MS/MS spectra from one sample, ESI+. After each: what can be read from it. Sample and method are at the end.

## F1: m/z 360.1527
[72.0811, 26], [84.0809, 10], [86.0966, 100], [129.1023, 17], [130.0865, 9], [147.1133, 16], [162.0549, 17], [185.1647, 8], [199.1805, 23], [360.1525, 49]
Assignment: [M+Na]+ of C16H23N3O5; a weak lead is Thr-Ala-Phe, CC(NC(=O)C(N)C(C)O)C(=O)NC(Cc1ccccc1)C(=O)O or something close to it. This ion alone may not settle the call. Estimated probability 0.51. Retention time: 1.4 min.
Annotated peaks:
  72.0811 C4H10N+
  84.0809 C5H10N+
  86.0966 C5H12N+
  129.1023 C6H13N2O+
  130.0865 C6H12NO2+
  147.1133 C6H15N2O2+
  162.0549 C9H8NO2+
  185.1647 C10H21N2O+
  360.1525 precursor

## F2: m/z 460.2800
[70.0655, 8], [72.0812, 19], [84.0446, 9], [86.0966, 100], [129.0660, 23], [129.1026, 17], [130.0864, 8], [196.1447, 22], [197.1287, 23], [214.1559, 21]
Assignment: Best ion formula, uncertain: C23H43NO6P+. The call may need more than this one scan. Estimated probability 0.53. Retention time: 1.4 min.
Annotated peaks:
  70.0655 C4H8N+
  72.0812 C4H10N+
  84.0446 C4H6NO+
  86.0966 C5H12N+
  130.0864 C6H12NO2+

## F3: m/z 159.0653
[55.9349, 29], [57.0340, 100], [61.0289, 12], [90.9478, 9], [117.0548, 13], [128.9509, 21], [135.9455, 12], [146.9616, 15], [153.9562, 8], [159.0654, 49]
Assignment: Best ion formula, uncertain: C7H11O4+. Possibly formed in the source. Estimated probability 0.74. Retention time: 1.6 min.
Annotated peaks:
  57.0340 C3H5O+
  61.0289 C2H5O2+ (C5H6O2 lost)
  117.0548 C5H9O3+ (C2H2O lost)
  159.0654 precursor

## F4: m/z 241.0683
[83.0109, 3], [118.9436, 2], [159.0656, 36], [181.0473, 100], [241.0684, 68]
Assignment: Tentatively triacetin, CC(=O)OCC(COC(C)=O)OC(C)=O (C9H14O6, [M+Na]+). Likely class: Glycerolipids. Estimated probability 0.69. Retention time: 1.6 min.
Possible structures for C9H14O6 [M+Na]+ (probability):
  triacetin, CC(=O)OCC(COC(C)=O)OC(C)=O: 69%
  not listed: 31%
Annotated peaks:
  159.0656 C7H11O4+ (C2H3NaO2 lost)
  181.0473 C7H10NaO4+ (C2H4O2 lost)
  241.0684 precursor

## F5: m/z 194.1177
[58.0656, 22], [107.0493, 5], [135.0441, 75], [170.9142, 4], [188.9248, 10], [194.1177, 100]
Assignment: Tentatively (4-carboxyphenyl)methyl-trimethylazanium, C[N+](C)(C)Cc1ccc(C(=O)O)cc1 (C11H16NO2, [M]+). Estimated probability 0.57. Retention time: 1.6 min.
Possible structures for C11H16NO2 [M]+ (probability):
  (4-carboxyphenyl)methyl-trimethylazanium, C[N+](C)(C)Cc1ccc(C(=O)O)cc1: 57%
  (3-carboxyphenyl)methyl-trimethylazanium, C[N+](C)(C)Cc1cccc(C(=O)O)c1: 6%
  not listed: 37%
Annotated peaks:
  58.0656 C3H8N+
  107.0493 C7H7O+ (C4H9NO lost)
  135.0441 C8H7O2+ (C3H9N lost)
  194.1177 precursor

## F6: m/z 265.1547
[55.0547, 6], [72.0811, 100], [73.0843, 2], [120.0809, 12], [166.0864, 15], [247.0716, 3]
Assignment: [M+H]+ of C14H20N2O3; probably Valylphenylalanine, CC(C)C(N)C(=O)NC(Cc1ccccc1)C(=O)O or a near isomer. Estimated probability 0.77. Retention time: 1.6 min.
Possible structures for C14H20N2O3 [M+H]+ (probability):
  Valylphenylalanine, CC(C)C(N)C(=O)NC(Cc1ccccc1)C(=O)O: 77%
  not listed: 23%
Annotated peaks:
  55.0547 C4H7+
  72.0811 C4H10N+
  120.0809 C8H10N+
  166.0864 C9H12NO2+ (C5H9NO lost)

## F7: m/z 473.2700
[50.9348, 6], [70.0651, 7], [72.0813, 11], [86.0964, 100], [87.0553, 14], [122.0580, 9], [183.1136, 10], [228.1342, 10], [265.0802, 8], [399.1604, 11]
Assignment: Ion C20H37N6O7+, likely [M+H]+ of C20H36N6O7; structure open. A better scan would help confirm this. Estimated probability 0.88. Retention time: 1.7 min.
Annotated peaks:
  70.0651 C4H8N+
  72.0813 C4H10N+
  86.0964 C5H12N+
  87.0553 C3H7N2O+
  183.1136 C9H15N2O2+
  228.1342 C10H18N3O3+

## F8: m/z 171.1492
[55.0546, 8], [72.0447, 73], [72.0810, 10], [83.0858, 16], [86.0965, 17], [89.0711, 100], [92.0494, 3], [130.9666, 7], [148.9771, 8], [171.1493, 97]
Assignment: Ion C9H19N2O+, likely [M+H]+ of C9H18N2O; structure open. Estimated probability 0.89. Retention time: 1.7 min.
Possible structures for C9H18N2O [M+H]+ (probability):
  3-Cyclohexyl-1,1-dimethylurea, CN(C)C(=O)NC1CCCCC1: 27%
  not listed: 73%
Annotated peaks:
  55.0546 C4H7+
  72.0447 C3H6NO+ (C6H13N lost)
  72.0810 C4H10N+ (C5H9NO lost)
  83.0858 C6H11+ (C3H8N2O lost)
  86.0965 C5H12N+ (C4H7NO lost)
  89.0711 C3H9N2O+ (C6H10 lost)
  171.1493 precursor

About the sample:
Organism or sample type: Mus musculus
Acquired on: Q Exactive
Run details: material: stomach; method: reverse phase C18, positive ESI, Q Exactive; extract: methanol-water (1:1)
Study: ABX 3D Mouse Plates 1-16
Tags: 3DMouse
Repository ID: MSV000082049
